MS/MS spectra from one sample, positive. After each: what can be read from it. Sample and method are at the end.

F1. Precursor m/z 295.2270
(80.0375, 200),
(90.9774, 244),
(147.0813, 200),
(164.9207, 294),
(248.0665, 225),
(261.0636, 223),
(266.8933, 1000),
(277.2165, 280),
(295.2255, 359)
Best ion formula, uncertain: C18H31O3+. This scan alone may not settle the call. Much of the strong signal is not assigned to this ion. The spectrum may be mixed. Eluted at 4.0 min. Collision energy 25.

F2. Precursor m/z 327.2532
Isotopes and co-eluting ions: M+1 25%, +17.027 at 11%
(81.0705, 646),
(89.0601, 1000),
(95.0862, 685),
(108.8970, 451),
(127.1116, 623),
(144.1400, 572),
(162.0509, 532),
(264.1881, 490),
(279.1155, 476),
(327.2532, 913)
Best ion formula, uncertain: C19H35O4+. Eluted at 4.1 min. Collision energy 25.
Structure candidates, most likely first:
0.14 1,2-dihydroxyheptadec-16-yn-4-yl acetate, C#CCCCCCCCCCCCC(CC(O)CO)OC(C)=O as [M+H]+
0.09 bempedoic acid, CC(C)(CCCCCC(O)CCCCCC(C)(C)C(=O)O)C(=O)O as [M+H-H2O]+
0.05 Avocadyne Acetate, C#CCCCCCCCCCCCC(O)CC(O)COC(C)=O as [M+H]+
0.05 Avocadyne 2-acetate, C#CCCCCCCCCCCCC(O)CC(CO)OC(C)=O as [M+H]+
0.67 not listed
Peaks:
327.2532 precursor
127.1116 C8H15O+
95.0862 C7H11+
81.0705 C6H9+

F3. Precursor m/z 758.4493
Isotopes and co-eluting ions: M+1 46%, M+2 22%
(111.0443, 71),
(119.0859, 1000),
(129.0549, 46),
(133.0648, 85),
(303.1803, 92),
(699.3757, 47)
Fragments with one fitting formula: 119.0859 C9H11+, 111.0443 C6H7O2+. Eluted at 4.2 min. Collision energy 25.

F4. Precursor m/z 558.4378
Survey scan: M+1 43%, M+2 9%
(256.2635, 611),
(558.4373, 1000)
No annotation. Eluted at 4.0 min. Collision energy 25.

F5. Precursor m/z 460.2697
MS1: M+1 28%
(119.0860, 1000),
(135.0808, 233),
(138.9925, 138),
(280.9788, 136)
Best ion formula, uncertain: C26H38NO6+. Eluted at 4.0 min. Collision energy 25.
Peaks:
135.0808 C9H11O+
119.0860 C9H11+

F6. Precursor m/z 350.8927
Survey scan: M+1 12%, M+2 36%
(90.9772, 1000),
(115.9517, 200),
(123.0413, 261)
Likely inorganic or metal-containing ion. This scan alone may not settle the call. Eluted at 4.0 min. Collision energy 25.

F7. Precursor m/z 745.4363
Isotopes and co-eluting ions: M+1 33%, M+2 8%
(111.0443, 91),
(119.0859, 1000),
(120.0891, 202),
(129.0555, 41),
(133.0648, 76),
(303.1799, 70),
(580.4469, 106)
Fragments with one fitting formula: 119.0859 C9H11+, 111.0443 C6H7O2+. Eluted at 4.2 min. Collision energy 25.

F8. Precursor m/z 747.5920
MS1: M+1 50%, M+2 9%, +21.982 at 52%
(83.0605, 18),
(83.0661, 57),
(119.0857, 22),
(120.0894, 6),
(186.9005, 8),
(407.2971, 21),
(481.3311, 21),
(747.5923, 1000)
Fragments with one fitting formula: 119.0857 C9H11+, 83.0605 C4H7N2+. Eluted at 4.2 min. Collision energy 25.

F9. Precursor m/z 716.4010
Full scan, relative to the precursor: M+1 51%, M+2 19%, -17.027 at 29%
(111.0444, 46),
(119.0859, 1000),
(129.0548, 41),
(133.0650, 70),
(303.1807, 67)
Fragments with one fitting formula: 133.0650 C9H9O+, 119.0859 C9H11+. Eluted at 4.2 min. Collision energy 25.

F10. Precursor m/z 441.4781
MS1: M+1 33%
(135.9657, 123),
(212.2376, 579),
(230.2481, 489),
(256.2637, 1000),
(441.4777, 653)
Ion C28H61N2O+, likely [M+H]+ of C28H60N2O; structure open. Eluted at 4.2 min. Collision energy 25.
Structure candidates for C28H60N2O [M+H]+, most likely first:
0.12 CCCCCCCCCCCCNCCN(CCO)CCCCCCCCCCCC (in silico)
0.88 not listed
Peaks:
441.4777 precursor
256.2637 C16H34NO+
230.2481 C14H32NO+
212.2376 C14H30N+

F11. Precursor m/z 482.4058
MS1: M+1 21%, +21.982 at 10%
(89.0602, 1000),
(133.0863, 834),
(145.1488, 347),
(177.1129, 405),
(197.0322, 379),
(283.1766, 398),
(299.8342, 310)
Tentatively CCCCCCCCCCCCCOCCOCCOCCOCCOCCOCCO or a related isomer (C25H52O7, [M+NH4]+). Likely class: Organooxygen compounds. Eluted at 4.0 min. Collision energy 25.
Structure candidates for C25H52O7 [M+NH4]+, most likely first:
0.31 CCCCCCCCCCCCCOCCOCCOCCOCCOCCOCCO
0.69 not listed
Peaks:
283.1766 C12H27O7+

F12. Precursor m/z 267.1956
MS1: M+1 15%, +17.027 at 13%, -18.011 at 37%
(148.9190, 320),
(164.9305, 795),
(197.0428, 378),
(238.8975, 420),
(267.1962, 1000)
Best ion formula, uncertain: C16H27O3+. This scan alone may not settle the call. Eluted at 4.0 min. Collision energy 25.

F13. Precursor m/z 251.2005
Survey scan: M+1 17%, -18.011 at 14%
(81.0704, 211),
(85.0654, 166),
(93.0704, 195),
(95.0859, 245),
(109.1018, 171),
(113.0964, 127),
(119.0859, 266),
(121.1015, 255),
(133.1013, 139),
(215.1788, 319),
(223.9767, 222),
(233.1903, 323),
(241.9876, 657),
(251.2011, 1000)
Composition C16H27O2+; not identified further. Eluted at 4.1 min. Collision energy 25.
Peaks:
251.2011 precursor
233.1903 C16H25O+
133.1013 C10H13+
121.1015 C9H13+
119.0859 C9H11+
113.0964 C7H13O+
109.1018 C8H13+
95.0859 C7H11+
93.0704 C7H9+
85.0654 C5H9O+
81.0704 C6H9+

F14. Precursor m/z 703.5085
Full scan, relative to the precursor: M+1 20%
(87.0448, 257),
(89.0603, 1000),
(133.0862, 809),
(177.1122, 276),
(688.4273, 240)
Fragments with one fitting formula: 133.0862 C6H13O3+, 89.0603 C4H9O2+, 87.0448 C4H7O2+. Often a marker: 133.0862 (polyethylene glycol unit), 89.0603 (polyethylene glycol unit); isomers are possible. Eluted at 3.9 min. Collision energy 25.

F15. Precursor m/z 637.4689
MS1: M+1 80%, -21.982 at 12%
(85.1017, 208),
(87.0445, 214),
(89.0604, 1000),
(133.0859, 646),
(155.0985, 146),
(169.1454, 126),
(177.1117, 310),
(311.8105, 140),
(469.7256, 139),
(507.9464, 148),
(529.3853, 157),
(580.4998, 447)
Fragments with one fitting formula: 169.1454 C8H17N4+, 89.0604 C4H9O2+, 87.0445 C4H7O2+, 85.1017 C6H13+. Often a marker: 89.0604 (polyethylene glycol unit); isomers are possible. Eluted at 4.1 min. Collision energy 25.

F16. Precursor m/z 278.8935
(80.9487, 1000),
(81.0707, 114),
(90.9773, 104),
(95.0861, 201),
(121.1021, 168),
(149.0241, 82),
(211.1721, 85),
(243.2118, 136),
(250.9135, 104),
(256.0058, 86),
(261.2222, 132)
Likely inorganic or metal-containing ion. This scan alone may not settle the call. The spectrum may be mixed. Eluted at 3.9 min. Collision energy 25.

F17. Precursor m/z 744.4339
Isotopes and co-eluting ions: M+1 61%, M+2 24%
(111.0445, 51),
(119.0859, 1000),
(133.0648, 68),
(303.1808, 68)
Fragments with one fitting formula: 133.0648 C9H9O+, 119.0859 C9H11+, 111.0445 C6H7O2+. Eluted at 4.3 min. Collision energy 25.

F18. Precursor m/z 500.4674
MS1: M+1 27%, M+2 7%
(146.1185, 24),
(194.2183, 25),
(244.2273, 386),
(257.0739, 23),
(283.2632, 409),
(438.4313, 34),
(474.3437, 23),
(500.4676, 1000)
Ion C30H62NO4+, likely [M+H]+ of C30H61NO4; structure open. Eluted at 4.2 min. Collision energy 25.

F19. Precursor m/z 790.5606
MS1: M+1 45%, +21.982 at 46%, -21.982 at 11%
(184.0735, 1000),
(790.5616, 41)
Best ion formula, uncertain: C42H81NO10P+. Likely class: Glycerophospholipids. Eluted at 3.9 min. Collision energy 25.
Peaks:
790.5616 precursor
184.0735 C5H15NO4P+

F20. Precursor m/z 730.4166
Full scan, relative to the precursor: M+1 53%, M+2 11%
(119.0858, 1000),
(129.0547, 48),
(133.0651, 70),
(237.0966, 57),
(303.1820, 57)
Best ion formula, uncertain: C40H60NO11+. Eluted at 4.2 min. Collision energy 25.
Peaks:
303.1820 C15H27O6+
133.0651 C9H9O+
129.0547 C6H9O3+
119.0858 C9H11+

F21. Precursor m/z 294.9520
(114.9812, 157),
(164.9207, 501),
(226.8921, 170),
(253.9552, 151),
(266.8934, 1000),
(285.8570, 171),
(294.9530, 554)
Likely inorganic or metal-containing ion. The spectrum may be mixed. Eluted at 3.9 min. Collision energy 25.

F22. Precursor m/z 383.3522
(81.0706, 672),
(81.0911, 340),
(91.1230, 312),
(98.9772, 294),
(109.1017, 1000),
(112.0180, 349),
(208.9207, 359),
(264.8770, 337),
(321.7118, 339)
Best ion formula, uncertain: C24H47O3+. The spectrum may be mixed. Eluted at 3.9 min. Collision energy 25.

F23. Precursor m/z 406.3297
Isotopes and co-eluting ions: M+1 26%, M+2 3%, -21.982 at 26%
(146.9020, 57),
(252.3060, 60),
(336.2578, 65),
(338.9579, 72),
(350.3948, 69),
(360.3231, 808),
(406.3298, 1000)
Best ion formula, uncertain: C23H45NNaO3+. This scan alone may not settle the call. Eluted at 4.0 min. Collision energy 25.

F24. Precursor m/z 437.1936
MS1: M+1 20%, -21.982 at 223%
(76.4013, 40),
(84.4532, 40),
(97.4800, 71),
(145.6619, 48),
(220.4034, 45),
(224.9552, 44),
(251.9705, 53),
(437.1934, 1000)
Composition C24H30NaO6+; not identified further. Another ion of the same compound would help confirm this. Eluted at 4.2 min. Collision energy 25.

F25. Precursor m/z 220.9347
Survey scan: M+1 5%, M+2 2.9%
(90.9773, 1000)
Likely inorganic or metal-containing ion. Eluted at 3.9 min. Collision energy 25.

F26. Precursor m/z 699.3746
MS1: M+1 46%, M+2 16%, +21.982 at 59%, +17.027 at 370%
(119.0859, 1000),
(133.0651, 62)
Tentative formulas, best first: C39H55O11+ (score 0.83, explains 95%). If right, neutral C39H54O11, [M+H]+. Assuming C39H55O11+: main product ions: 133.0651 C9H9O+, 119.0859 C9H11+. Eluted at 4.3 min. Collision energy 25.

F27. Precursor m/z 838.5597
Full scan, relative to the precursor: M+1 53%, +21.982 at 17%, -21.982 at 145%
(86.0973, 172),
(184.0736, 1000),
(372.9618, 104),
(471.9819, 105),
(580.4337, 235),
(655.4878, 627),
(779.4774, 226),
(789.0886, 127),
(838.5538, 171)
Best ion formula, uncertain: C46H81NO10P+. Eluted at 3.9 min. Collision energy 25.
Peaks:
838.5538 precursor
655.4878 C41H68O4P+
184.0736 C5H15NO4P+
86.0973 C5H12N+

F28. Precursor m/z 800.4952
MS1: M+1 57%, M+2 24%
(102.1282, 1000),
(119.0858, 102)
Fragments with one fitting formula: 119.0858 C9H11+, 102.1282 C6H16N+. Eluted at 4.3 min. Collision energy 25.

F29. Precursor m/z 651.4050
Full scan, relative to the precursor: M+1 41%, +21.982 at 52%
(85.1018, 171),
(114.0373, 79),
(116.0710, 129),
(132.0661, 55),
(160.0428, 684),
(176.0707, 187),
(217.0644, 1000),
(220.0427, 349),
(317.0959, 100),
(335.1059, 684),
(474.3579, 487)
Fragments with one fitting formula: 132.0661 C5H10NO3+, 116.0710 C5H10NO2+, 85.1018 C6H13+. Eluted at 3.9 min. Collision energy 25.

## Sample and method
Instrument: Thermo Q Exactive Orbitrap
This injection: run type: pooled QC; method: positive ion mode; sample source: Renal cancer cells (RCC4) Factor Value[Ion; material: Renal cancer cells (RCC4); chromatography: Reversed phase; ACQUITY UPLC CSH C18 (150 x 2.1mm,1.7um)
Data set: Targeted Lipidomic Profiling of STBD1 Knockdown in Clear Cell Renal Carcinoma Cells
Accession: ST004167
